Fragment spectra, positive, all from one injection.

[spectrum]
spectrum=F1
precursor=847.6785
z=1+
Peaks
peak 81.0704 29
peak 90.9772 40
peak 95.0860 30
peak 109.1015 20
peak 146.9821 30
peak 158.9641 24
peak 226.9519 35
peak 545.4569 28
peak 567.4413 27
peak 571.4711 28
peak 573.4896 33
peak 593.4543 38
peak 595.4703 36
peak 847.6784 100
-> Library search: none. Formula: undetermined. Fragments with one fitting formula: 109.1015 C8H13+, 95.0860 C7H11+, 81.0704 C6H9+. RT 75.4 min.

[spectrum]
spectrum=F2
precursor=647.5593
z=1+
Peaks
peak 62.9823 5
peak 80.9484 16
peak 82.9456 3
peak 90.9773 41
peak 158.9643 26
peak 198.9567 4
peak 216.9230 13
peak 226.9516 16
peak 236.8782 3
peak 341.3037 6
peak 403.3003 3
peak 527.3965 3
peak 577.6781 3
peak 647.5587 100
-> Likely inorganic or metal-containing ion. RT 75.8 min.

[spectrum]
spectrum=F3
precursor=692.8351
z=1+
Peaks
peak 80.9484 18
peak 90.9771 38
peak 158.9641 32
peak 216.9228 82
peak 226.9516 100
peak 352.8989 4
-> Likely inorganic or metal-containing ion. RT 76.0 min.

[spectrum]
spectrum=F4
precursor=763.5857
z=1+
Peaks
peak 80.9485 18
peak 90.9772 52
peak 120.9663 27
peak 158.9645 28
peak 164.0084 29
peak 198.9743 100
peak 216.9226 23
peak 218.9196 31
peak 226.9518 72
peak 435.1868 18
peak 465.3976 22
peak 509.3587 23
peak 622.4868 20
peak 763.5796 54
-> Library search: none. Formula: undetermined. RT 76.0 min.

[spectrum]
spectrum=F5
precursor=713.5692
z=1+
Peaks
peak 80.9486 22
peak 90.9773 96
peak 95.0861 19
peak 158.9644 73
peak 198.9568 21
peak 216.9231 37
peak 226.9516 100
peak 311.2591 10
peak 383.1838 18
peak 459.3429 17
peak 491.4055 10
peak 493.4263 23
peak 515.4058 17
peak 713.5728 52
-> Composition C43H78NaO6+; not identified further. A better scan would help confirm this. Much of the strong signal is not assigned to this ion. RT 76.0 min.

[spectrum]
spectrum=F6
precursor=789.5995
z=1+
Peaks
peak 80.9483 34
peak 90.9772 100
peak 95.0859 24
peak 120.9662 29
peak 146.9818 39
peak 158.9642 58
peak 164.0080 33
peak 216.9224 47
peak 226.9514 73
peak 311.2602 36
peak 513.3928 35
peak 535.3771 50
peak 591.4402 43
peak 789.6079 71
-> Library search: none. Formula: undetermined. Fragments with one fitting formula: 95.0859 C7H11+. RT 77.0 min.

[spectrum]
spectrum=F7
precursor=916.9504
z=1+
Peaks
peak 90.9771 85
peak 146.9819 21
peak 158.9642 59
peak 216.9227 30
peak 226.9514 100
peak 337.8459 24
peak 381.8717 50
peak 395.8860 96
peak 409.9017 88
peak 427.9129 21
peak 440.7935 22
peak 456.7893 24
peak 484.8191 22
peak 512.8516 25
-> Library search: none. Formula: undetermined. RT 77.1 min.

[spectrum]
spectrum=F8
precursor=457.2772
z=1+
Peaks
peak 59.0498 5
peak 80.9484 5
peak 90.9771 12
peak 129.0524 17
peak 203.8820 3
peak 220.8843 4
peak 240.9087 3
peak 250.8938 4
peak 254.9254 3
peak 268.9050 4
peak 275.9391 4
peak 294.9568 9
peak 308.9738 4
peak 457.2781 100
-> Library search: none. Formula: undetermined. Fragments with one fitting formula: 59.0498 C3H7O+. RT 77.2 min.

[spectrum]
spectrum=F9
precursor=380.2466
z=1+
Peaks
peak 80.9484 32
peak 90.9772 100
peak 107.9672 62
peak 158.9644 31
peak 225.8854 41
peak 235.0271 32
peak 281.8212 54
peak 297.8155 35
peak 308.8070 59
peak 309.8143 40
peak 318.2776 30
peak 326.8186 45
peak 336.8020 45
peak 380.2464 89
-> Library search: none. Formula: undetermined. RT 77.2 min.

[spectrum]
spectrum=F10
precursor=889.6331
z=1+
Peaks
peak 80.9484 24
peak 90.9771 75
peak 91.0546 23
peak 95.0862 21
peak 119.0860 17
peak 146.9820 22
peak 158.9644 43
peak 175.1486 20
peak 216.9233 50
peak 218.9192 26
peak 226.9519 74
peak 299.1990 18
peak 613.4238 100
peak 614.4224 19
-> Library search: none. Formula: undetermined. Fragments with one fitting formula: 119.0860 C9H11+, 95.0862 C7H11+, 91.0546 C7H7+. RT 77.3 min.

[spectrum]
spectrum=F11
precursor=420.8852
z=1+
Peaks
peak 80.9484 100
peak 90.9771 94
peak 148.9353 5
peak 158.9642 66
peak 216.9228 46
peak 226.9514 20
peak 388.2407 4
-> Likely inorganic or metal-containing ion. RT 77.7 min.

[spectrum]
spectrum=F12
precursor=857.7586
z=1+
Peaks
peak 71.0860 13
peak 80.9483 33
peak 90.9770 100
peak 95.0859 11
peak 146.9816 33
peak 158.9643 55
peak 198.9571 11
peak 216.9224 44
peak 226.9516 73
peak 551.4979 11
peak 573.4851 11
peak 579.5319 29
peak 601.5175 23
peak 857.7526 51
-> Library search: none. Formula: undetermined. Fragments with one fitting formula: 95.0859 C7H11+, 71.0860 C5H11+. RT 77.9 min.

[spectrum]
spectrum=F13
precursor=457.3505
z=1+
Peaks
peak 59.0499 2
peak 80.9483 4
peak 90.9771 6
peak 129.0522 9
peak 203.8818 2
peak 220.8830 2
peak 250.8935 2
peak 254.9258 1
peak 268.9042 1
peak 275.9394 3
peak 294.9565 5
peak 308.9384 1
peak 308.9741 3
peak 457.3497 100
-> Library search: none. Formula: undetermined. Fragments with one fitting formula: 59.0499 C3H7O+. RT 77.9 min.

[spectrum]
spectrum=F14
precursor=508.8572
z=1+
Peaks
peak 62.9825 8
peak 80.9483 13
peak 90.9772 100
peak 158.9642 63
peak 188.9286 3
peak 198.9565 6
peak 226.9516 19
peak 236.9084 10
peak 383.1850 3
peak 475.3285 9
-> Likely inorganic or metal-containing ion. RT 78.2 min.

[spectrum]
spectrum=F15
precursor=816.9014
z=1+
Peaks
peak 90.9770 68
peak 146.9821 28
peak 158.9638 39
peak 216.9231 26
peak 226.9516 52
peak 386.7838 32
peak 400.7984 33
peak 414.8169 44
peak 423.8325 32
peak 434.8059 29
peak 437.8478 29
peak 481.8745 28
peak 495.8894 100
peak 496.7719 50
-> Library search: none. Formula: undetermined. RT 78.4 min.

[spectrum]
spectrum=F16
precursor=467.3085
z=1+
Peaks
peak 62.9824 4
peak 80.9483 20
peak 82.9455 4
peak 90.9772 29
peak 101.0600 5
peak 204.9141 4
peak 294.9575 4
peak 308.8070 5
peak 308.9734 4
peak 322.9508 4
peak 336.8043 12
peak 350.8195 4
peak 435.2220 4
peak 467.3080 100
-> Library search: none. Formula: undetermined. Fragments with one fitting formula: 101.0600 C5H9O2+. RT 78.4 min.

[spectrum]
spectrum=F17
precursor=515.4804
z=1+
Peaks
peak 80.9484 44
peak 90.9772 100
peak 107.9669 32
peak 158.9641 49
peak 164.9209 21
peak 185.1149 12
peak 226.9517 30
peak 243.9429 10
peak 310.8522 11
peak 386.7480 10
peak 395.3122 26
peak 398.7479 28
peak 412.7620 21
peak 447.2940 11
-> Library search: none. Formula: undetermined. RT 78.7 min.

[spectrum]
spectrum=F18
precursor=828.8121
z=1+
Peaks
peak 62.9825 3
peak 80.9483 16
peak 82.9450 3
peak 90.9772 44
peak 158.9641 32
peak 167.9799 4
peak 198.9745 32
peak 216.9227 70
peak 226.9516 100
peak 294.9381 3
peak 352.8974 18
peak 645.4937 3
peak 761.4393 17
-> Probably not a sample metabolite as such: salt cluster ion, C11H11O22ClNa13+. RT 79.2 min.

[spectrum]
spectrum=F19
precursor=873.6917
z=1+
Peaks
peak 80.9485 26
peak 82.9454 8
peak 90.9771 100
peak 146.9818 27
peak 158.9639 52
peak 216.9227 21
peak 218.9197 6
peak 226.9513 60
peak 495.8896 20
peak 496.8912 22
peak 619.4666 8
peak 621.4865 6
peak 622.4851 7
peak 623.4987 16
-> Best ion formula, uncertain: C55H94NaO6+. Much of the strong signal is not assigned to this ion. RT 79.5 min.

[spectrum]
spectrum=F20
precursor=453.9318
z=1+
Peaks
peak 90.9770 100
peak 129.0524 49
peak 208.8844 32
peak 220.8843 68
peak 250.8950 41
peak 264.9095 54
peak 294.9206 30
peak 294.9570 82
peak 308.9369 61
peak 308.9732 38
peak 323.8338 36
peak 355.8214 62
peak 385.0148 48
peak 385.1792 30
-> Likely inorganic or metal-containing ion. RT 79.7 min.

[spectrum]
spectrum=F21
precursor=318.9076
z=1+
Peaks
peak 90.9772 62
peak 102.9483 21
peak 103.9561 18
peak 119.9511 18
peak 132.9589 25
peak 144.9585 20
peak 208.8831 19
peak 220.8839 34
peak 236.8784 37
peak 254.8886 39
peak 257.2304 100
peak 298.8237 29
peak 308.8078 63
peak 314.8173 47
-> Likely inorganic or metal-containing ion. RT 79.7 min.

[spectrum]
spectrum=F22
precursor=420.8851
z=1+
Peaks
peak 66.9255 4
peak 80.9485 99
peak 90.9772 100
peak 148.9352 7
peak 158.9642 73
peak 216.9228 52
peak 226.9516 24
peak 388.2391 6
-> Likely inorganic or metal-containing ion. RT 79.8 min.

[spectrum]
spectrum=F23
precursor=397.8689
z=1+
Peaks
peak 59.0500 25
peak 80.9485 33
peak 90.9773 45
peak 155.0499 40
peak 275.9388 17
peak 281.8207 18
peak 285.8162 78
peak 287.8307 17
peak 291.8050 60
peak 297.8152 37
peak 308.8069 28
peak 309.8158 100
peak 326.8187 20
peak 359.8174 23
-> Likely inorganic or metal-containing ion. RT 80.0 min.

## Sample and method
Species: Vulcanidas insolatus
MS platform: Q Exactive
Study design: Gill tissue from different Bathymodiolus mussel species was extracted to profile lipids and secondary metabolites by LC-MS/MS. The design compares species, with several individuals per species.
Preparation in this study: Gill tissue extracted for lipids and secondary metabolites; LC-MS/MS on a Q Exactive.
Material: gill tissue
Data set: Bathymodiolus comp
